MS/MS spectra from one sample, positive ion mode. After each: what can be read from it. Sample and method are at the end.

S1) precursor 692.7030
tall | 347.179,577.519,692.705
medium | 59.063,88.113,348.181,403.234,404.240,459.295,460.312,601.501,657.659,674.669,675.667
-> By mass alone: 88.113 C5H14N+. Retention 9.0 min.

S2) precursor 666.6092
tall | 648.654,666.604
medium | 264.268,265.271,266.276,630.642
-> Ion formula probably C45H78NO2+. What was isolated is the M+2 isotope of that ion. Retention 9.0 min.

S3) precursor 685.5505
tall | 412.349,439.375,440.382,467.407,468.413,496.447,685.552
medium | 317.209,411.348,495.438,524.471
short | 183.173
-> Composition C45H74NaO3+; not identified further. This ion alone may not settle the call. Retention 9.1 min.

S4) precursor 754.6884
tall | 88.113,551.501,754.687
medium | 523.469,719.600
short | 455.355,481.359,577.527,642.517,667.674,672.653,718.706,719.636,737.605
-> By mass alone: 88.113 C5H14N+. Retention 9.1 min.

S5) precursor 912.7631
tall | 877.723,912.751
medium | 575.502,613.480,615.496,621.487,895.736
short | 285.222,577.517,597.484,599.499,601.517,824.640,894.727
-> Composition C57H102NO7+; not identified further. Retention 9.2 min.

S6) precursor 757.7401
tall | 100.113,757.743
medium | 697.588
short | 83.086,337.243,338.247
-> By mass alone: 100.113 C6H14N+, 83.086 C6H11+. Retention 9.2 min.

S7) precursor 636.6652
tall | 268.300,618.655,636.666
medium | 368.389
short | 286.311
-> Tentatively N-[(2S,3R)-3-hydroxyoctadecan-2-yl]tetracosanamide, CCCCCCCCCCCCCCCCCCCCCCCC(=O)NC(C)C(O)CCCCCCCCCCCCCCC or a related isomer (C42H85NO2, [M+H]+). Retention 9.3 min.
Peak assignments: 268.300: C18H38N+ | 286.311: C18H40NO+ | 368.389: C24H50NO+ | 618.655: C42H84NO+ (H2O lost) | 636.666: C42H86NO2+ (precursor)
Candidates for C42H85NO2 [M+H]+, with the chance of each: N-[(2S,3R)-3-hydroxyoctadecan-2-yl]tetracosanamide, CCCCCCCCCCCCCCCCCCCCCCCC(=O)NC(C)C(O)CCCCCCCCCCCCCCC (53%) | N-(1-hydroxyoctadecan-2-yl)tetracosanamide, CCCCCCCCCCCCCCCCCCCCCCCC(=O)NC(CO)CCCCCCCCCCCCCCCC (5%) | something else (42%)

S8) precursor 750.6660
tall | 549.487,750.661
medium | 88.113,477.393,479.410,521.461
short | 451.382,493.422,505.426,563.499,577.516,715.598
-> Ion formula probably C46H88NO6+. This scan alone may not settle the call. Retention 9.4 min.
Peak assignments: 451.382: C28H51O4+ | 477.393: C30H53O4+ | 479.410: C30H55O4+ | 505.426: C32H57O4+ | 521.461: C33H61O4+ | 549.487: C35H65O4+ | 577.516: C37H69O4+ (C9H19NO2 lost) | 750.661: C46H88NO6+ (precursor)

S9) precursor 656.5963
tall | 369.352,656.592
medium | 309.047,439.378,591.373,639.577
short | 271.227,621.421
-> C43H78NO3+; most likely C43H74O3 as [M+NH4]+. No structure assigned. Class: Steroids and steroid derivatives. Retention 9.5 min.
Peak assignments: 271.227: C16H31O3+ | 369.352: C27H45+ | 639.577: C43H75O3+ (NH3 lost) | 656.592: C43H78NO3+ (precursor)

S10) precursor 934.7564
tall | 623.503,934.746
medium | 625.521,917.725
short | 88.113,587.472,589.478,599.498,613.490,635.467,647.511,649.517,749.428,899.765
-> C59H100NO7+; most likely C59H96O7 as [M+NH4]+. No structure assigned. Class: Glycerolipids. Retention 9.5 min.
Peak assignments: 623.503: C41H67O4+ | 625.521: C41H69O4+ | 635.467: C41H63O5+ | 649.517: C43H69O4+ | 917.725: C59H97O7+ (NH3 lost) | 934.746: C59H100NO7+ (precursor)

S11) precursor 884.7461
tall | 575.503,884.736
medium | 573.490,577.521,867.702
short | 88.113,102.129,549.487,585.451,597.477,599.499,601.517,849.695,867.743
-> By mass alone: 102.129 C6H16N+, 88.113 C5H14N+. Retention 9.6 min.

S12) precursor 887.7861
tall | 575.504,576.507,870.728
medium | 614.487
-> Composition C56H104NO6+; not identified further. What was isolated is the M+1 isotope of that ion. Retention 9.7 min.

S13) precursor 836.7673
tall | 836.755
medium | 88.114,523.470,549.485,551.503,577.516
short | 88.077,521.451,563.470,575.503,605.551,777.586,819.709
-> Composition C52H102NO6+; not identified further. Class: Glycerolipids. Retention 9.8 min.
Peak assignments: 523.470: C33H63O4+ | 549.485: C35H65O4+ | 551.503: C35H67O4+ | 577.516: C37H69O4+ | 605.551: C39H73O4+

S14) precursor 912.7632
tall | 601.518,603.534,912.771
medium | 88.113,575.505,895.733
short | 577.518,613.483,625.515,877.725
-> Ion formula probably C57H102NO7+. Retention 9.8 min.
Peak assignments: 575.505: C37H67O4+ | 577.518: C37H69O4+ | 601.518: C39H69O4+ | 603.534: C39H71O4+ | 613.483: C39H65O5+ | 877.725: C57H97O6+ (H2O + NH3 lost) | 912.771: C57H102NO7+ (precursor)

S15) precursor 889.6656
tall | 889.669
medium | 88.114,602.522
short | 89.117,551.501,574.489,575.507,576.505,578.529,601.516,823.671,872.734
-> Ion formula probably C55H94KO6+. This ion alone may not settle the call. Retention 9.8 min.

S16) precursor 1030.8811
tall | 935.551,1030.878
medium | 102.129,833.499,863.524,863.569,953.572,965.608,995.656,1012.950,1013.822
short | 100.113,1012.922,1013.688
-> Ion formula probably C67H116NO6+. Retention 10.1 min.

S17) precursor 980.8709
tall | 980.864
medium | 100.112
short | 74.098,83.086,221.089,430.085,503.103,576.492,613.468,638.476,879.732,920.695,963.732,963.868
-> By mass alone: 100.112 C6H14N+, 83.086 C6H11+. Retention 10.3 min.

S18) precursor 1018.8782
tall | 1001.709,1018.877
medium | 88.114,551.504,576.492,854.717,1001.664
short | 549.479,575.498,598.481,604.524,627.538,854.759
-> Ion formula probably C66H116NO6+. This scan alone may not settle the call. Retention 10.3 min.

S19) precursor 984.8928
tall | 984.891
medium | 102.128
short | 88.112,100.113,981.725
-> Ion formula probably C63H118NO6+. Class: Glycerolipids. Retention 10.5 min.

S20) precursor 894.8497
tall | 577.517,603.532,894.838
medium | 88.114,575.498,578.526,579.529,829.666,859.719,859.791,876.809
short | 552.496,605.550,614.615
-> Composition C56H112NO6+; not identified further. Retention 10.5 min.

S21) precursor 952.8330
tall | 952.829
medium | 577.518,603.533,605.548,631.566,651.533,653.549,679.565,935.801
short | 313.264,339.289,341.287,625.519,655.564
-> Composition C61H110NO6+; not identified further. Class: Glycerolipids. Retention 10.6 min.
Peak assignments: 339.289: C21H39O3+ | 341.287: C24H37O+ | 577.518: C37H69O4+ | 603.533: C39H71O4+ | 605.548: C39H73O4+ | 625.519: C41H69O4+ | 631.566: C41H75O4+ | 651.533: C43H71O4+ | 653.549: C43H73O4+ | 655.564: C43H75O4+ | 679.565: C45H75O4+ | 952.829: C61H110NO6+ (precursor)

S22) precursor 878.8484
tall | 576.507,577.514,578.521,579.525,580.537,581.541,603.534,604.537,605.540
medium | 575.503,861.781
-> Ion formula probably C56H112NO5+. This scan alone may not settle the call. Retention 10.6 min.

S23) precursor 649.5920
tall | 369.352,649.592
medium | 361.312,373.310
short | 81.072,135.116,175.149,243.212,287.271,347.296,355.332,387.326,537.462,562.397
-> A weak lead: CE 18:2, C45H76O2, [M+H]+. Retention 10.7 min.
Peak assignments: 135.116: C10H15+ | 175.149: C13H19+ | 243.212: C18H27+ | 347.296: C23H39O2+ | 361.312: C24H41O2+ | 369.352: C27H45+ | 373.310: C25H41O2+ | 387.326: C26H43O2+ | 649.592: C45H77O2+ (precursor)

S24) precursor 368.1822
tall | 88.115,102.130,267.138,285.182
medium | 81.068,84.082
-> Ion formula probably C20H27NNaO4+. This scan alone may not settle the call. Retention 10.9 min.

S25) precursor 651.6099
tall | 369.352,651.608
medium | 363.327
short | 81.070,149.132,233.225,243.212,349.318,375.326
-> A weak lead: CE 18:1, C45H78O2, [M+H]+. Retention 10.9 min.
Peak assignments: 81.070: C6H9+ | 149.132: C11H17+ | 243.212: C18H27+ | 363.327: C24H43O2+ | 369.352: C27H45+ | 375.326: C25H43O2+ | 651.608: C45H79O2+ (precursor)

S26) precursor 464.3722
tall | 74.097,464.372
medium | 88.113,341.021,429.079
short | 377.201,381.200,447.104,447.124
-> Ion formula probably C28H50NO4+. This scan alone may not settle the call. Retention 11.0 min.
Peak assignments: 74.097: C4H12N+ | 88.113: C5H14N+ | 464.372: C28H50NO4+ (precursor)

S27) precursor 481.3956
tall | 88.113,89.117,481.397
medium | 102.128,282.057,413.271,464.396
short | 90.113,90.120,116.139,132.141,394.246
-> By mass alone: 102.128 C6H16N+, 88.113 C5H14N+. Retention 11.0 min.

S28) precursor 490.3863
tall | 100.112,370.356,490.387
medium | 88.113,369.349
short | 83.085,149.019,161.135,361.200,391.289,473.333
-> C30H52NO4+; most likely C30H51NO4 as [M+H]+. No structure assigned. Class: Steroids and steroid derivatives. This scan alone may not settle the call. Retention 11.1 min.
Peak assignments: 83.085: C6H11+ | 88.113: C5H14N+ | 100.112: C6H14N+ | 490.387: C30H52NO4+ (precursor)

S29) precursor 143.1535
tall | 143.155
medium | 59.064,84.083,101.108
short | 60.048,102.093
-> C8H19N2+; most likely C8H18N2 as [M+H]+. No structure assigned. Retention 11.2 min.

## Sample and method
Organism: Homo sapiens
Clinical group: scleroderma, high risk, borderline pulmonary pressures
Material: plasma
Method: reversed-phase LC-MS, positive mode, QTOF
Treatment: rest
Project: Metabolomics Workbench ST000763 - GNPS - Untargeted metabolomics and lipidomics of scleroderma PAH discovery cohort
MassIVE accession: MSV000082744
